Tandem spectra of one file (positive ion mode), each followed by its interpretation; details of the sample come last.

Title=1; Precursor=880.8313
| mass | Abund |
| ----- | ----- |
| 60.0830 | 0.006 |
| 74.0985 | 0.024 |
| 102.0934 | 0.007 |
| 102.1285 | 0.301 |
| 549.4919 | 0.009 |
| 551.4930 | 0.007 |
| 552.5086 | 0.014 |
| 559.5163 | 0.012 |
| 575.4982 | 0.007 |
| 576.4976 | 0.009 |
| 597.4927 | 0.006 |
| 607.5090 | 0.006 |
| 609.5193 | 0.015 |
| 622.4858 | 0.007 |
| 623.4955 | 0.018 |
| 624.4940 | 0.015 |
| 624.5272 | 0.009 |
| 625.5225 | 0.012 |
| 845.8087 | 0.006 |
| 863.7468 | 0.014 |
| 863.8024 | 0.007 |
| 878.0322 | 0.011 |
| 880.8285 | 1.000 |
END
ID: Tentative composition C55H110NO6+. This scan alone may not settle the call. Estimated probability 0.71. Observed at 618 s.

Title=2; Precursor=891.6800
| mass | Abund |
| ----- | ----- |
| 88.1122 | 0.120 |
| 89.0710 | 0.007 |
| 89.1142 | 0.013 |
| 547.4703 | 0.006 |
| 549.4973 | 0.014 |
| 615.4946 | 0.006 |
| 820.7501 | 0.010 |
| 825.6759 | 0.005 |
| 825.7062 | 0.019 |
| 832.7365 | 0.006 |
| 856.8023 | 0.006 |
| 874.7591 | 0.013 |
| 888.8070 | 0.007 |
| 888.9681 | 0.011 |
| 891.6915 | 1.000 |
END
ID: Tentative composition C55H96KO6+. This ion alone may not settle the call. Observed at 608 s.

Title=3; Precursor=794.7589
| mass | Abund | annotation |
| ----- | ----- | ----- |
| 132.1352 | 0.023 |  |
| 184.0676 | 0.021 |  |
| 226.2546 | 0.043 |  |
| 240.2690 | 0.054 | C16H34N+ |
| 495.4504 | 0.021 |  |
| 521.4686 | 0.166 |  |
| 523.4706 | 0.222 | C33H63O4+ |
| 535.4915 | 0.050 |  |
| 537.4859 | 1.000 | C34H65O4+ |
| 538.4968 | 0.033 |  |
| 549.4912 | 0.151 |  |
| 551.5046 | 0.550 | C35H67O4+ |
| 653.5412 | 0.064 |  |
| 653.5676 | 0.049 |  |
| 777.7761 | 0.067 |  |
END
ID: Tentative composition C50H100NO5+. Observed at 645 s.

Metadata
Organism: Mus musculus
Material: macrophages
Genotype: RAGE knockout
Method: QTOF positive mode
Treatment: adipocyte conditioned medium, palmitate + oleate
Title: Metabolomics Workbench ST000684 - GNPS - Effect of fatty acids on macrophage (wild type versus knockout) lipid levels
